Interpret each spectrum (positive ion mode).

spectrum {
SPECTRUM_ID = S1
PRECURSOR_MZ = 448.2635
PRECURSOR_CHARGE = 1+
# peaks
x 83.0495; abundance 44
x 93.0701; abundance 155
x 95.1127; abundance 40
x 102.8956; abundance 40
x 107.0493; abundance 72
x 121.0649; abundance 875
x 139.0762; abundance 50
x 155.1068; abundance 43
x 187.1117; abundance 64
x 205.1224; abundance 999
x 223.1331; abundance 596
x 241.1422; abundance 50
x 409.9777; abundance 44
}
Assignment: By mass alone: 121.0649 C8H9O+, 107.0493 C7H7O+, 93.0701 C7H9+. Ranked ion formulas (unconfirmed): C24H38N3O3S+ (78% of fragment height). Elutes at 92 s.

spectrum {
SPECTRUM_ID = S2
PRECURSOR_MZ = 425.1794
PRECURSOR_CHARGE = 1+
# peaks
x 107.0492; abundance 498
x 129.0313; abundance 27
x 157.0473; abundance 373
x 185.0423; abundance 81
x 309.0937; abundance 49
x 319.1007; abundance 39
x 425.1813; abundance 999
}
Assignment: By mass alone: 107.0492 C7H7O+. Ranked ion formulas (unconfirmed): C19H30NaO9+ (100% of fragment height). Elutes at 92 s.

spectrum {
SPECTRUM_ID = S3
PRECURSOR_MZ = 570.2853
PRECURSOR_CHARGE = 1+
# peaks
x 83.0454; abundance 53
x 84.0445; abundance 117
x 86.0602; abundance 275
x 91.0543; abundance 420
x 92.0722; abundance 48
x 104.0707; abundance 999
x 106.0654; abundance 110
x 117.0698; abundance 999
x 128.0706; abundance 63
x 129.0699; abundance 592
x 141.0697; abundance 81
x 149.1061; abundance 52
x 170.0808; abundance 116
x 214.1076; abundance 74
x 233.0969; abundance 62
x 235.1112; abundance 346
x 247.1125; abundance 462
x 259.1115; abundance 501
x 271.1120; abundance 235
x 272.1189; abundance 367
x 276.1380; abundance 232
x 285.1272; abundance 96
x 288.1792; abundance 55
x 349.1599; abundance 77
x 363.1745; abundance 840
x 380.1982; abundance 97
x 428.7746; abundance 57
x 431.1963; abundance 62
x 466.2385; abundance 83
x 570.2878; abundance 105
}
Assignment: Ranked ion formulas (unconfirmed): C35H40NO6+ (100% of fragment height). Assuming C35H40NO6+: main product ions: 466.2385 C31H32NO3+, 363.1745 C27H23O+, 349.1599 C26H21O+, 285.1272 C21H17O+, 276.1380 C19H18NO+, 271.1120 C20H15O+, 259.1115 C19H15O+, 247.1125 C18H15O+, 235.1112 C17H15O+, 233.0969 C17H13O+, 214.1076 C10H16NO4+, 170.0808 C8H12NO3+, 141.0697 C11H9+, 129.0699 C10H9+, 128.0706 C6H10NO2+, 117.0698 C9H9+, 106.0654 C7H8N+, 104.0707 C4H10NO2+, 91.0543 C7H7+, 86.0602 C4H8NO+, 84.0445 C4H6NO+. Elutes at 309 s.

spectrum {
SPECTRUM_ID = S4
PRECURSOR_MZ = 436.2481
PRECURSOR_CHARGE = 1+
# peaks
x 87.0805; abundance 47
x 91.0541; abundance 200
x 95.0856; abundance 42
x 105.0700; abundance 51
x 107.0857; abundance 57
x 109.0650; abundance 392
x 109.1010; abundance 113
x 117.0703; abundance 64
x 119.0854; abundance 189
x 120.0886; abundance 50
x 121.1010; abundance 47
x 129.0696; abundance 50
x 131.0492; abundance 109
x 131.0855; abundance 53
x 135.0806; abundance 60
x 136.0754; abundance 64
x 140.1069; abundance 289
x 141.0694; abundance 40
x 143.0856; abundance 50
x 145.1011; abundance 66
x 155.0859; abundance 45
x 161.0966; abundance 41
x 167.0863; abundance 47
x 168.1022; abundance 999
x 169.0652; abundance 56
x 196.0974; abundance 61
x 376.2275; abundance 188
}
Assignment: Best ion formula, uncertain: C27H34NO4+. Elutes at 315 s.
Annotated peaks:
m/z 87.0805 C5H11O+
m/z 91.0541 C7H7+
m/z 95.0856 C7H11+
m/z 105.0700 C8H9+
m/z 107.0857 C8H11+
m/z 109.0650 C7H9O+
m/z 109.1010 C8H13+
m/z 117.0703 C9H9+
m/z 119.0854 C9H11+
m/z 121.1010 C9H13+
m/z 129.0696 C10H9+
m/z 131.0492 C9H7O+
m/z 131.0855 C10H11+
m/z 135.0806 C9H11O+
m/z 136.0754 C8H10NO+
m/z 140.1069 C8H14NO+
m/z 141.0694 C11H9+
m/z 143.0856 C11H11+
m/z 145.1011 C11H13+
m/z 155.0859 C12H11+
m/z 161.0966 C11H13O+
m/z 167.0863 C13H11+
m/z 168.1022 C9H14NO2+
m/z 169.0652 C12H9O+
m/z 196.0974 C10H14NO3+
m/z 376.2275 C25H30NO2+ loss of C2H4O2

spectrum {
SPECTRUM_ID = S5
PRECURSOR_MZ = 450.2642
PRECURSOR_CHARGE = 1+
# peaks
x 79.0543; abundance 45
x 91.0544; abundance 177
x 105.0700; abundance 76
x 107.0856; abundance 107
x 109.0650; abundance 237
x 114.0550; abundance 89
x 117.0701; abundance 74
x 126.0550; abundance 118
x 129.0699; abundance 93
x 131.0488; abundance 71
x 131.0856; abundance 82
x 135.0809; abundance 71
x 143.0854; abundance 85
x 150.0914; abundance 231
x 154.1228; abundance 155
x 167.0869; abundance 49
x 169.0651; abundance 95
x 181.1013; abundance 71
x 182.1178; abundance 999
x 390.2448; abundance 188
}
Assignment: Best ion formula, uncertain: C28H36NO4+. Elutes at 319 s.
Annotated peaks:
m/z 79.0543 C6H7+
m/z 91.0544 C7H7+
m/z 105.0700 C8H9+
m/z 107.0856 C8H11+
m/z 109.0650 C7H9O+
m/z 114.0550 C5H8NO2+
m/z 117.0701 C9H9+
m/z 126.0550 C6H8NO2+
m/z 129.0699 C10H9+
m/z 131.0488 C9H7O+
m/z 131.0856 C10H11+
m/z 135.0809 C9H11O+
m/z 143.0854 C11H11+
m/z 150.0914 C9H12NO+
m/z 154.1228 C9H16NO+
m/z 169.0651 C12H9O+
m/z 181.1013 C14H13+
m/z 182.1178 C10H16NO2+

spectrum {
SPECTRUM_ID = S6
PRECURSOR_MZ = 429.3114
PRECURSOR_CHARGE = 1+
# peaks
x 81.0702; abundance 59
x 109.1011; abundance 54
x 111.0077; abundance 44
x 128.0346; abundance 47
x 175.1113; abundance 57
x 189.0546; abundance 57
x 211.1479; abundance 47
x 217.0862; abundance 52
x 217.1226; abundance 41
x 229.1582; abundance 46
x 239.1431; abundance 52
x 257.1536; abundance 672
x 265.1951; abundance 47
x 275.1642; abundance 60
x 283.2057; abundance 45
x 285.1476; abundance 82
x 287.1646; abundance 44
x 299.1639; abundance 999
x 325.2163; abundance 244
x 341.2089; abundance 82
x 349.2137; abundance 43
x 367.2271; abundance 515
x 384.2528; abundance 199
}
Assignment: Neutral losses: C2H7N to 384.2528. Ranked ion formulas (unconfirmed): C26H41N2O3+ (82% of fragment height). If right, neutral C26H40N2O3, [M+H]+. Assuming C26H41N2O3+: fragment formulas: 384.2528 C24H34NO3+, 325.2163 C22H29O2+, 299.1639 C19H23O3+, 287.1646 C18H23O3+, 283.2057 C20H27O+, 275.1642 C17H23O3+, 265.1951 C20H25+, 257.1536 C17H21O2+, 239.1431 C17H19O+, 229.1582 C16H21O+, 217.1226 C14H17O2+, 217.0862 C13H13O3+, 211.1479 C16H19+, 189.0546 C11H9O3+, 175.1113 C12H15O+, 128.0346 C5H6NO3+, 111.0077 C5H3O3+, 109.1011 C8H13+, 81.0702 C6H9+. Elutes at 326 s.

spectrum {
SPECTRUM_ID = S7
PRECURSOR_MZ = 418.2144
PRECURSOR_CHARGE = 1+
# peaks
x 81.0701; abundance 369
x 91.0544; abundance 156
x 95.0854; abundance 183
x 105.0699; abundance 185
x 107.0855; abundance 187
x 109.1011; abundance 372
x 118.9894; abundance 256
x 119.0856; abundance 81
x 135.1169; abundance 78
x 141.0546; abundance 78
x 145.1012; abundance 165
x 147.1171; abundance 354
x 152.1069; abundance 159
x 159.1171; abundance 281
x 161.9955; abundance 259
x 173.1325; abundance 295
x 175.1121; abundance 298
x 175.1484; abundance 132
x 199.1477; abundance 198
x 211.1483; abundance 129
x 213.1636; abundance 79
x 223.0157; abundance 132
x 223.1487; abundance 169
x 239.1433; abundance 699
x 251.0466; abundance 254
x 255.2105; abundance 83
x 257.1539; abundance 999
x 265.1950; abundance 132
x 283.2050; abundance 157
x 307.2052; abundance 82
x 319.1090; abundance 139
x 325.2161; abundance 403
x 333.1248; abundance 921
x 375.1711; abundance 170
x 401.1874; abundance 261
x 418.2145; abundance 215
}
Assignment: Neutral losses: NH3 to 401.1874. By mass alone: 173.1325 C13H17+, 159.1171 C12H15+, 152.1069 C9H14NO+, 147.1171 C11H15+, 145.1012 C11H13+, 141.0546 C7H9O3+, 135.1169 C10H15+, 119.0856 C9H11+, 109.1011 C8H13+, 107.0855 C8H11+, 105.0699 C8H9+, 95.0854 C7H11+, 91.0544 C7H7+, 81.0701 C6H9+. Often a marker: 91.0544 (benzyl or tropylium); isomers are possible. Ranked ion formulas (unconfirmed): C24H33ClNO3+ (100% of fragment height). Elutes at 330 s.

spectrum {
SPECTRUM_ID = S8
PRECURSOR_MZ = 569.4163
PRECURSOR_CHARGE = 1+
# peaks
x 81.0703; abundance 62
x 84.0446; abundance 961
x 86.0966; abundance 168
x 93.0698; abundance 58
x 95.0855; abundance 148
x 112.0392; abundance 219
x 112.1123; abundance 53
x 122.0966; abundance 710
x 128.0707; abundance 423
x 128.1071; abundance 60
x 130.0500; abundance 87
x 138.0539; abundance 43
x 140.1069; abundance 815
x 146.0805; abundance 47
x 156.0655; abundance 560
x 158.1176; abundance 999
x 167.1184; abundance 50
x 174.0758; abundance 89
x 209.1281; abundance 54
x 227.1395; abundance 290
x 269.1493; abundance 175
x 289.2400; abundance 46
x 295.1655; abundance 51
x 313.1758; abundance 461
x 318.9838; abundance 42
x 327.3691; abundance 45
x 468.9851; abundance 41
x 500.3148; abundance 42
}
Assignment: Best ion formula, uncertain: C31H57N2O7+. Elutes at 343 s.
Annotated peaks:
m/z 81.0703 C6H9+
m/z 84.0446 C4H6NO+
m/z 86.0966 C5H12N+
m/z 93.0698 C7H9+
m/z 95.0855 C7H11+
m/z 112.0392 C5H6NO2+
m/z 112.1123 C7H14N+
m/z 122.0966 C8H12N+
m/z 128.0707 C6H10NO2+
m/z 128.1071 C7H14NO+
m/z 130.0500 C5H8NO3+
m/z 140.1069 C8H14NO+
m/z 146.0805 C6H12NO3+
m/z 156.0655 C7H10NO3+
m/z 158.1176 C8H16NO2+
m/z 167.1184 C9H15N2O+
m/z 174.0758 C7H12NO4+
m/z 209.1281 C11H17N2O2+
m/z 227.1395 C11H19N2O3+
m/z 269.1493 C13H21N2O4+
m/z 295.1655 C15H23N2O4+
m/z 313.1758 C15H25N2O5+

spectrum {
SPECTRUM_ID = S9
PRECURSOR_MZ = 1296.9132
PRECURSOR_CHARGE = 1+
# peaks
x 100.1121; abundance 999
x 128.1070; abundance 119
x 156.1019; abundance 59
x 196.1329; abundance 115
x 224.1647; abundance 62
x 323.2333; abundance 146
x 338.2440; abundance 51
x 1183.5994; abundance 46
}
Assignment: By mass alone: 156.1019 C8H14NO2+, 128.1070 C7H14NO+, 100.1121 C6H14N+. Elutes at 347 s.

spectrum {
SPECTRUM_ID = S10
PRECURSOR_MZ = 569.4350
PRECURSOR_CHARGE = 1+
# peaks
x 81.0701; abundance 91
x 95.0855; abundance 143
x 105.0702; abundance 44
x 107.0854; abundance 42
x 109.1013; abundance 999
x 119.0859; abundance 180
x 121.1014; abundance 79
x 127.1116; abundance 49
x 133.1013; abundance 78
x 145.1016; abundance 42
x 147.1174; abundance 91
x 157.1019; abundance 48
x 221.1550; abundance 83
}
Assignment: Ion formula C40H57O2+; adduct and structure open. Class: Prenol lipids. This scan alone may not settle the call. Elutes at 388 s.
Annotated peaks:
m/z 81.0701 C6H9+
m/z 95.0855 C7H11+
m/z 105.0702 C8H9+
m/z 107.0854 C8H11+
m/z 109.1013 C8H13+
m/z 119.0859 C9H11+
m/z 121.1014 C9H13+
m/z 127.1116 C8H15O+
m/z 133.1013 C10H13+
m/z 145.1016 C11H13+
m/z 147.1174 C11H15+
m/z 157.1019 C12H13+

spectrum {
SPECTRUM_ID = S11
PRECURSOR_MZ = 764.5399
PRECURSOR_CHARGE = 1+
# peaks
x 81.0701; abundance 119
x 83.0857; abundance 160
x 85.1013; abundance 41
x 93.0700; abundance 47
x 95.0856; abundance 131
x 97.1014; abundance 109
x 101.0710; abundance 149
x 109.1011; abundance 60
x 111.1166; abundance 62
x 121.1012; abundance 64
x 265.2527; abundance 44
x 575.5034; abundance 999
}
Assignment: By mass alone: 121.1012 C9H13+, 111.1166 C8H15+, 109.1011 C8H13+, 101.0710 C4H9N2O+, 97.1014 C7H13+, 95.0856 C7H11+, 83.0857 C6H11+, 81.0701 C6H9+. Elutes at 461 s.

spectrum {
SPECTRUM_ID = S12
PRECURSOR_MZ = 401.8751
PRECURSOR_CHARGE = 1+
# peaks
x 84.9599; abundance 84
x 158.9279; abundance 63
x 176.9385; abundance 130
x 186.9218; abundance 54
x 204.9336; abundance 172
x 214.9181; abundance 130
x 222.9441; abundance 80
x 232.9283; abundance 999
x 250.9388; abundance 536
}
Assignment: Reads as inorganic or metal-containing ion. Elutes at 467 s.

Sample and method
Source: Cucumis melo (melon)
Mass spectrometer: Q Exactive
Study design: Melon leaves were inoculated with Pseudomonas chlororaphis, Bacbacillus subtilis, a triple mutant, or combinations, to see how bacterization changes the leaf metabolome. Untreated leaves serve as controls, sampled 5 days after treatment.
Material: leaves
Time: 5 days
Treatment: untreated control
Data set: bacterized leaves
Tags: Leaves changes after bacterization
Accession: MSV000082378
